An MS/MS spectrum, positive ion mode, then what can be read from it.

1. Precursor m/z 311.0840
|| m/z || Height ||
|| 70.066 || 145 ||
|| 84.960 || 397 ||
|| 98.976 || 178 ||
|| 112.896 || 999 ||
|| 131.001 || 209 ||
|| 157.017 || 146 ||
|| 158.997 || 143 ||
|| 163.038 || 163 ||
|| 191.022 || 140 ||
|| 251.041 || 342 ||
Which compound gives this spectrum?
Low-mass fragments fit 70.066 C4H8N+. No confident formula. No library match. It comes off at 0.3 min.

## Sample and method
Source given for the study: chemicals
Mass spectrometer: Q Exactive Plus
Method: positive mode, Q Exactive Plus
Treatment: carnitine spot, 10 uM
Material: skin swab extract
Extract: 50% ethanol
Title: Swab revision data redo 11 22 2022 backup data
Tags: mass spectrometry, Carnitine, Cyclobenzaprine, Hydroxybupropion, Phenylacetyl L-glutamine
